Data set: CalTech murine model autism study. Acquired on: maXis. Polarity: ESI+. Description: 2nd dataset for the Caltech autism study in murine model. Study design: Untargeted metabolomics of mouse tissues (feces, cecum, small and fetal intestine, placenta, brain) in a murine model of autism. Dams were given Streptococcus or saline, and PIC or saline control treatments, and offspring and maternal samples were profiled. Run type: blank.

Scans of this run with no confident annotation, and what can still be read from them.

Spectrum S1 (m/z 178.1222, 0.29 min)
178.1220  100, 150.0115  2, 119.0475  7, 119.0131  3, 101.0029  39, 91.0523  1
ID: Best ion formula, uncertain: C11H16NO+. This scan alone may not settle the call.

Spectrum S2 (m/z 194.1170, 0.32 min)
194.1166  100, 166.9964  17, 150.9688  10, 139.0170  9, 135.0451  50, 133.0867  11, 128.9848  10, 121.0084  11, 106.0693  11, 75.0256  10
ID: Best ion formula, uncertain: C11H16NO2+.

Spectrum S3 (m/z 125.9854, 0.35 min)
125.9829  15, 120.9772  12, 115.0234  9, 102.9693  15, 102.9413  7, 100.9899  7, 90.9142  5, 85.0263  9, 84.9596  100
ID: Likely calcium adduct ion: CaC3H4NO2+. Estimated probability 0.89.

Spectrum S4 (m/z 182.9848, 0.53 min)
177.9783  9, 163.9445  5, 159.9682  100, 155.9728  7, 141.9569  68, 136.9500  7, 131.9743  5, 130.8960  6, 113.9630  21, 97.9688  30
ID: Likely inorganic or metal-containing ion. Estimated probability 0.80.

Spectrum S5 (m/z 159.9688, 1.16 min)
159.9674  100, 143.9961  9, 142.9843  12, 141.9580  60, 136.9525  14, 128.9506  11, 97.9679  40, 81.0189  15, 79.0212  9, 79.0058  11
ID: Precursor loses H2O to 141.9580.

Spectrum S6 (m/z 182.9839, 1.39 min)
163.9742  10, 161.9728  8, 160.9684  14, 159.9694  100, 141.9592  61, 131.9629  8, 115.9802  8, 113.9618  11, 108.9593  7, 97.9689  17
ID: Likely inorganic or metal-containing ion. Estimated probability 0.80.

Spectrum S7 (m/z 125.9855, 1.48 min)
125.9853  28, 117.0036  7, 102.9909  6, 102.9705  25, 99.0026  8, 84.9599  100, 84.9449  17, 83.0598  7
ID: Likely calcium adduct ion: CaC3H4NO2+. This scan alone may not settle the call. Estimated probability 0.87.

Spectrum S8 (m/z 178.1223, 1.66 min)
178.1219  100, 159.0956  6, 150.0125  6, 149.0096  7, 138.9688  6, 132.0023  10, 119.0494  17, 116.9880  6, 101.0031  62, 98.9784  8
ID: The ion is C11H16NO+. This scan alone may not settle the call.

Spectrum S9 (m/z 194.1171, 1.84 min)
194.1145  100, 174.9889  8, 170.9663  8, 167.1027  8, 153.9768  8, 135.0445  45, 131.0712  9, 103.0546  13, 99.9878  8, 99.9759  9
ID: Precursor loses C3H9N to 135.0445, C3H9NO2 to 103.0546.

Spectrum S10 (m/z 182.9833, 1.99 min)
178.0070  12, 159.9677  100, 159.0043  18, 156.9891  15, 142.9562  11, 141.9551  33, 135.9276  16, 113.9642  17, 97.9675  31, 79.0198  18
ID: Likely inorganic or metal-containing ion. This scan alone may not settle the call. Estimated probability 0.65.

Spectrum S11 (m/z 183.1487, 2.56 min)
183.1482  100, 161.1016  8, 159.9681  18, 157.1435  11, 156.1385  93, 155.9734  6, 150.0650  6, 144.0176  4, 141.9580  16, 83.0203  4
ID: C10H19N2O+; most likely C10H18N2O as [M+H]+. No structure assigned. This scan alone may not settle the call. Estimated probability 0.91.
Fragment ions: 156.1385: C9H18NO+; 183.1482: C10H19N2O+ (precursor)

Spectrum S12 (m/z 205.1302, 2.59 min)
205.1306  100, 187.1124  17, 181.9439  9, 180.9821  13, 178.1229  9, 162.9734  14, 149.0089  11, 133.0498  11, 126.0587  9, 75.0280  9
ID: The ion is C10H18N2NaO+. This scan alone may not settle the call.

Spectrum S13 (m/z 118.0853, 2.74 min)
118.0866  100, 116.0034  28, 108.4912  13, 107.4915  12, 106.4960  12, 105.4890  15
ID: Best ion formula, uncertain: C5H12NO2+. This scan alone may not settle the call.

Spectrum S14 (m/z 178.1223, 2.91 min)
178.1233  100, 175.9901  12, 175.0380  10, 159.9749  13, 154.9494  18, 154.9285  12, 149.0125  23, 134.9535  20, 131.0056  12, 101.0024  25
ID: Best ion formula, uncertain: C11H16NO+. This scan alone may not settle the call. Much of the strong signal is not assigned to this ion.

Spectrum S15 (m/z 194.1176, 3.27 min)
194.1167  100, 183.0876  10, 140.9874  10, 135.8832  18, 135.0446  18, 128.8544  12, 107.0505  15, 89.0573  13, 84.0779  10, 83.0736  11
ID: C11H16NO2+; most likely C11H15NO2 as [M+H]+. No structure assigned.

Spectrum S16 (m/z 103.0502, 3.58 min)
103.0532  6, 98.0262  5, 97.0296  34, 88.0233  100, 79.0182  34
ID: Best ion formula, uncertain: C3H7N2O2+. Much of the strong signal is not assigned to this ion.

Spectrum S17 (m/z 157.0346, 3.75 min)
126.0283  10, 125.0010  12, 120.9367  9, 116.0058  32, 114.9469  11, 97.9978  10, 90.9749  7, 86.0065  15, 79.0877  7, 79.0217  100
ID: The ion is C4H13O2S2+. This scan alone may not settle the call. Estimated probability 0.91.
Fragment ions: 79.0217: C2H7OS+

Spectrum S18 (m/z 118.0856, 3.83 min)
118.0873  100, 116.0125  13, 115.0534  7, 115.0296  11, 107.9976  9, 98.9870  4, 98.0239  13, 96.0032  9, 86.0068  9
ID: Best ion formula, uncertain: C5H12NO2+.

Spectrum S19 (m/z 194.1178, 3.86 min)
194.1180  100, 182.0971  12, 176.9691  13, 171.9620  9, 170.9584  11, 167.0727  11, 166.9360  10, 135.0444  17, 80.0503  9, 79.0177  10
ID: C11H16NO2+; most likely C11H15NO2 as [M+H]+. No structure assigned.

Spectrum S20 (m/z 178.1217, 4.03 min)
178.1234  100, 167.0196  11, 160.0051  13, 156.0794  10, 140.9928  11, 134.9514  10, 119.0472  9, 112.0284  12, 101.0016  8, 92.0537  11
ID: The ion is C11H16NO+. This scan alone may not settle the call.

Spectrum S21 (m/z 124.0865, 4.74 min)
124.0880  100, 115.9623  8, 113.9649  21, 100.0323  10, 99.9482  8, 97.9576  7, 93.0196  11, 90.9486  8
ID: Best ion formula, uncertain: C6H10N3+. This scan alone may not settle the call.

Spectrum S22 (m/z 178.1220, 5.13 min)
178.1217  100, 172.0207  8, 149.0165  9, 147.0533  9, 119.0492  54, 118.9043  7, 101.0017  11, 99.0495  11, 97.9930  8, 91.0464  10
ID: Best ion formula, uncertain: C11H16NO+.

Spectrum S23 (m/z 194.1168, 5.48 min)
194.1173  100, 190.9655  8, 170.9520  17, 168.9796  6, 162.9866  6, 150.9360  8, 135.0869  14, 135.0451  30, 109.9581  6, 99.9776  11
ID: Best ion formula, uncertain: C11H16NO2+.

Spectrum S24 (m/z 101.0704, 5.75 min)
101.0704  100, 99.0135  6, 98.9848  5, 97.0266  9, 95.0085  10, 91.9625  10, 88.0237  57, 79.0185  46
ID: C4H9N2O+; most likely C4H8N2O as [M+H]+. No structure assigned.

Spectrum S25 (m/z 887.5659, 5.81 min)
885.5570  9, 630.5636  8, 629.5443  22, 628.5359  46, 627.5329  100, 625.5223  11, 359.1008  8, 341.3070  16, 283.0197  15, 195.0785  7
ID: Probably PI 38:4, C47H83O13P, as [M+H]+. Estimated probability 0.75.
Fragment ions: 283.0197: C8H12O9P+; 341.3070: C21H41O3+; 359.1008: C19H20O5P+; 625.5223: C41H69O4+; 627.5329: C41H71O4+

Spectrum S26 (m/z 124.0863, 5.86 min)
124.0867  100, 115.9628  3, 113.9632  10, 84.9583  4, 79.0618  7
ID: Best ion formula, uncertain: C6H10N3+.

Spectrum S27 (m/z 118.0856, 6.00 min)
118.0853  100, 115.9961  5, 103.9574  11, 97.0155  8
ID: Best ion formula, uncertain: C5H12NO2+.

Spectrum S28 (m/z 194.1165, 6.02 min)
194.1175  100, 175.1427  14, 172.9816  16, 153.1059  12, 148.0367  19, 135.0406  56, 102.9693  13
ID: Best ion formula, uncertain: C11H16NO2+. This scan alone may not settle the call. Much of the strong signal is not assigned to this ion.

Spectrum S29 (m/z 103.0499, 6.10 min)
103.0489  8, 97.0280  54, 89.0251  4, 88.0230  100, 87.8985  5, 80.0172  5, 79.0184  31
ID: Best ion formula, uncertain: C3H7N2O2+. This scan alone may not settle the call. Much of the strong signal is not assigned to this ion.

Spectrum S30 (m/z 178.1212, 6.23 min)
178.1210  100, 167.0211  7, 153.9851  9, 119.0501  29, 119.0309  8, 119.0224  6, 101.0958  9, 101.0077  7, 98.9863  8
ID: The ion is C11H16NO+. This scan alone may not settle the call.
